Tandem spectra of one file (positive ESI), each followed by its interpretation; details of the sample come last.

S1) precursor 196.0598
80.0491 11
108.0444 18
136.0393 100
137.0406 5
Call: Mass differences fit C2H4O2 to 136.0393. Likely N-Acetyl Mesalazine, CC(=O)Nc1ccc(O)c(C(=O)O)c1 (C9H9NO4, [M+H]+). Likely class: Benzene and substituted derivatives. (p = 0.83). Retention 72 s.
Ranked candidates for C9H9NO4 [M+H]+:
- N-Acetyl Mesalazine, CC(=O)Nc1ccc(O)c(C(=O)O)c1, p=0.83
- none of these, p=0.17

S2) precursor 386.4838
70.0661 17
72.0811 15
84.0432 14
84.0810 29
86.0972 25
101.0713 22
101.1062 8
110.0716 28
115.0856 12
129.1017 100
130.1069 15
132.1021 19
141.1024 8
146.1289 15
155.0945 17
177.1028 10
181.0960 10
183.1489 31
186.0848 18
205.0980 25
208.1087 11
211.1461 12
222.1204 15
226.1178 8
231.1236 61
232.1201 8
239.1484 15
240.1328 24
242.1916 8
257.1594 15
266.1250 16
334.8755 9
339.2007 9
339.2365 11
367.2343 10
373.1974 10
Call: Fragments with one fitting formula: 132.1021 C6H14NO2+, 129.1017 C6H13N2O+, 110.0716 C5H8N3+, 101.0713 C4H9N2O+, 84.0810 C5H10N+. Possible markers: 110.0716 (histidine immonium), 84.0810 (lysine or pipecolate immonium). Retention 209 s.

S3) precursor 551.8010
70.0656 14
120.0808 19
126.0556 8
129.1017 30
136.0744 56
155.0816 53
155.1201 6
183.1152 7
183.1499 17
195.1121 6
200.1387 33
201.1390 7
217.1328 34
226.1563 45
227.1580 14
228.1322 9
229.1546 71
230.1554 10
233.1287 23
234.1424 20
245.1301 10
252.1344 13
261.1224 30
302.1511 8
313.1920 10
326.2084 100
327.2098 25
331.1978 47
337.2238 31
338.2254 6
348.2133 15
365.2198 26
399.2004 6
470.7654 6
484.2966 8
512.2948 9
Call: Fragments with one fitting formula: 155.0816 C7H11N2O2+, 129.1017 C6H13N2O+, 120.0808 C8H10N+, 70.0656 C4H8N+. Possible markers: 120.0808 (phenylalanine immonium). Retention 233 s.

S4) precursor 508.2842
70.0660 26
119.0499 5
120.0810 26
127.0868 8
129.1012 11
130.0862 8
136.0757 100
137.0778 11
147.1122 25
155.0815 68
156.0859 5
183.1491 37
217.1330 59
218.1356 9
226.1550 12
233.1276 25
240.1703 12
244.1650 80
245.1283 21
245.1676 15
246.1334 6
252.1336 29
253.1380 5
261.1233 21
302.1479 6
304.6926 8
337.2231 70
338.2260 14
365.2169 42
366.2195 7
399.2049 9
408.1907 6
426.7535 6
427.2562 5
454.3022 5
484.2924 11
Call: Fragments with one fitting formula: 155.0815 C7H11N2O2+, 147.1122 C6H15N2O2+, 136.0757 C8H10NO+, 130.0862 C6H12NO2+, 120.0810 C8H10N+. Possible markers: 136.0757 (tyrosine immonium), 120.0810 (phenylalanine immonium). Retention 238 s.

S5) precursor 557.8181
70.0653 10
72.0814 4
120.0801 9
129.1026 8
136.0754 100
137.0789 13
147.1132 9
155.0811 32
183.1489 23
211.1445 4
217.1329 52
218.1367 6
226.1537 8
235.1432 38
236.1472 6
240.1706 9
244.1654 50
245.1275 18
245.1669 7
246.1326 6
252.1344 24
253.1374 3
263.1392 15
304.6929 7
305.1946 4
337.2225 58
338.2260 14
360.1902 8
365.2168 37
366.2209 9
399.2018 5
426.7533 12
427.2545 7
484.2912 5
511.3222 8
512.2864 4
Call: Fragments with one fitting formula: 155.0811 C7H11N2O2+, 147.1132 C6H15N2O2+, 136.0754 C8H10NO+, 129.1026 C6H13N2O+, 70.0653 C4H8N+. Possible markers: 136.0754 (tyrosine immonium). Retention 244 s.

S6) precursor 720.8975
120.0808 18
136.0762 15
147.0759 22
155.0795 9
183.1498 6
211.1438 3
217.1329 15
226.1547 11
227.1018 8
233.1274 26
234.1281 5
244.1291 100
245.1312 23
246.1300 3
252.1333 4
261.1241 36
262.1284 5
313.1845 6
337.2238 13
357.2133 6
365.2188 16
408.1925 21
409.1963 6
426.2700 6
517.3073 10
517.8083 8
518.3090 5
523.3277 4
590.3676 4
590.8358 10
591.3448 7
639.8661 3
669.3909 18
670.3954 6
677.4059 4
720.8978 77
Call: Fragments with one fitting formula: 147.0759 C5H11N2O3+, 120.0808 C8H10N+. Possible markers: 120.0808 (phenylalanine immonium). Retention 250 s.

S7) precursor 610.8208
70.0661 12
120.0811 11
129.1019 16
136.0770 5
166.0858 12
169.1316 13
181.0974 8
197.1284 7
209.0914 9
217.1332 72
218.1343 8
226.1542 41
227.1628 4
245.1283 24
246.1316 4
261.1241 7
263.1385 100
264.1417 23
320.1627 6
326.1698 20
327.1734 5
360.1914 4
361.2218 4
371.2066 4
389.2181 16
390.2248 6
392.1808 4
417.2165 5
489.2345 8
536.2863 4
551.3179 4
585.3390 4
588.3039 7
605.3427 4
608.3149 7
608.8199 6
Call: Fragments with one fitting formula: 129.1019 C6H13N2O+, 120.0811 C8H10N+. Retention 254 s.

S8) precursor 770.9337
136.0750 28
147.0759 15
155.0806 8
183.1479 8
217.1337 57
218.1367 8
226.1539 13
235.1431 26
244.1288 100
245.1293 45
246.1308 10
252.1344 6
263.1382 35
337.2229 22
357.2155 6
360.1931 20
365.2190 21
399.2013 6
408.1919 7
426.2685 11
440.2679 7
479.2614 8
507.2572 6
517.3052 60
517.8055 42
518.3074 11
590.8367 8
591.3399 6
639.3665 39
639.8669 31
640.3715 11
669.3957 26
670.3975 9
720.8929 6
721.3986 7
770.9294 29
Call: Fragments with one fitting formula: 147.0759 C5H11N2O3+. Retention 255 s.

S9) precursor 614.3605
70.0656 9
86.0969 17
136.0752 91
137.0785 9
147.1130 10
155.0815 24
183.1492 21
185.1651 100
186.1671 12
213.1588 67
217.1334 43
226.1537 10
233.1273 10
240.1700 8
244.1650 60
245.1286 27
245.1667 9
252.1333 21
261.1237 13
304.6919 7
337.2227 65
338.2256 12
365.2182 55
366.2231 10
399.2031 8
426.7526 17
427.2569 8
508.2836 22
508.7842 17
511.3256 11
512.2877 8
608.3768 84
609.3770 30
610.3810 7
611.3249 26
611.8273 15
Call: Fragments with one fitting formula: 155.0815 C7H11N2O2+, 147.1130 C6H15N2O2+, 136.0752 C8H10NO+, 86.0969 C5H12N+, 70.0656 C4H8N+. Possible markers: 136.0752 (tyrosine immonium), 86.0969 (leucine or isoleucine immonium). Retention 257 s.

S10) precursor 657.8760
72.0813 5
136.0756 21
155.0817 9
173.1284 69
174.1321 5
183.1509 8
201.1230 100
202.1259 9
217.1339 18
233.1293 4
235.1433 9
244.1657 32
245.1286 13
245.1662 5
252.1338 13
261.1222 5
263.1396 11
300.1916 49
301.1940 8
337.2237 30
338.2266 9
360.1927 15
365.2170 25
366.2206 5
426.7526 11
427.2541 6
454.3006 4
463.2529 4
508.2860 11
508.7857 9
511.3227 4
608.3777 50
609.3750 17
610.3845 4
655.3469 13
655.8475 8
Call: Fragments with one fitting formula: 173.1284 C8H17N2O2+, 155.0817 C7H11N2O2+, 136.0756 C8H10NO+. Possible markers: 136.0756 (tyrosine immonium). Retention 259 s.

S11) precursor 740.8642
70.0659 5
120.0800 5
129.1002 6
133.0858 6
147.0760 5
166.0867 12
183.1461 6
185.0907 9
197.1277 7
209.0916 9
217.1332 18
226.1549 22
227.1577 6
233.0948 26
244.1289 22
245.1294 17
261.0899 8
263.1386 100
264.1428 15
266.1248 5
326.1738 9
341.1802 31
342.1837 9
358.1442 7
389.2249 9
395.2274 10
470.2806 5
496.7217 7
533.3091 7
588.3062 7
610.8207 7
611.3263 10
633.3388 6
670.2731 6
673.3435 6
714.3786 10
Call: Fragments with one fitting formula: 147.0760 C5H11N2O3+, 133.0858 C6H13O3+. Retention 269 s.

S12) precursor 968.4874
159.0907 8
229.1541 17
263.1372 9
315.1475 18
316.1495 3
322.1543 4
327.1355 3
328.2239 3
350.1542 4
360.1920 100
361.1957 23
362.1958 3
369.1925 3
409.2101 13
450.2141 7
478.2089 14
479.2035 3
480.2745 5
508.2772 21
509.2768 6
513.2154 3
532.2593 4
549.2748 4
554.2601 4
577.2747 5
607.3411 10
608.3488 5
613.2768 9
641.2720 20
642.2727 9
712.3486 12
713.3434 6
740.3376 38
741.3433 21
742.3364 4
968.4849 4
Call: Best ion formula, uncertain: C50H66N9O11+. (p = 0.59). Retention 283 s.

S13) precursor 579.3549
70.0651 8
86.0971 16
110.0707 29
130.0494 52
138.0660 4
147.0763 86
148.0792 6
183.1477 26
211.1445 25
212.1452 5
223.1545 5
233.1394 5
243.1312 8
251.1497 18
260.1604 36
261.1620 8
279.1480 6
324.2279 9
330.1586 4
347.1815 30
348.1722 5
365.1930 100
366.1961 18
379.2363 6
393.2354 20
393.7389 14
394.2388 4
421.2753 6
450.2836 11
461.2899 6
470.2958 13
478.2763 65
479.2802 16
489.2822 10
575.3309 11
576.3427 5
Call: Fragments with one fitting formula: 147.0763 C5H11N2O3+, 130.0494 C5H8NO3+, 110.0707 C5H8N3+, 70.0651 C4H8N+. Possible markers: 110.0707 (histidine immonium). Retention 285 s.

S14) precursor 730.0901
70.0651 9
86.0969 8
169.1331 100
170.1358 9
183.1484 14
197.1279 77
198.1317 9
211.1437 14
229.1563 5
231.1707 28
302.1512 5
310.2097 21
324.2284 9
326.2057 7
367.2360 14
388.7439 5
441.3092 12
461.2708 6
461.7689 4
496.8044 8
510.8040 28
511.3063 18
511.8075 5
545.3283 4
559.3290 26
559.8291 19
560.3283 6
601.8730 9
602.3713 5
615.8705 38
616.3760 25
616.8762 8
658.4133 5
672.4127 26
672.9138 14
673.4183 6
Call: Fragments with one fitting formula: 169.1331 C9H17N2O+, 70.0651 C4H8N+. Retention 291 s.

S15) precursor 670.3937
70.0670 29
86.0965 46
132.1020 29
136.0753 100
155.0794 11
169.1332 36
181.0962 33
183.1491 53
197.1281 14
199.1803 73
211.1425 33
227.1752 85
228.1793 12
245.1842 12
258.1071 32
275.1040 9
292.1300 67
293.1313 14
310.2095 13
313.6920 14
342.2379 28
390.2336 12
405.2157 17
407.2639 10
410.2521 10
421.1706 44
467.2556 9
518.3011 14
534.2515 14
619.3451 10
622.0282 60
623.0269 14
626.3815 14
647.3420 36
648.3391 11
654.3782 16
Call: Fragments with one fitting formula: 169.1332 C9H17N2O+, 136.0753 C8H10NO+, 132.1020 C6H14NO2+, 86.0965 C5H12N+. Possible markers: 136.0753 (tyrosine immonium), 86.0965 (leucine or isoleucine immonium). Retention 300 s.

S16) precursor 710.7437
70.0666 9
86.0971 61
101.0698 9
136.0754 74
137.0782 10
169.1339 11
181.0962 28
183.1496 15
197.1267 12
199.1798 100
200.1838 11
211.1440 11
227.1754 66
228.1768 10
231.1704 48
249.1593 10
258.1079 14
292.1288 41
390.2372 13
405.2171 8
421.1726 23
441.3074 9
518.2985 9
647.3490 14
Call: Fragments with one fitting formula: 169.1339 C9H17N2O+, 136.0754 C8H10NO+. Possible markers: 136.0754 (tyrosine immonium). Retention 304 s.

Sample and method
Source given for the study: food metagenome
MS platform: maXis
Setting: solid material, frozen
Extract: ethanol-water (19:1)
Material: Cheese_buffalo_curd
Method: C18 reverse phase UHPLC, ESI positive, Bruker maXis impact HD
Project: GFOP - Food - Beverage - Data set 1
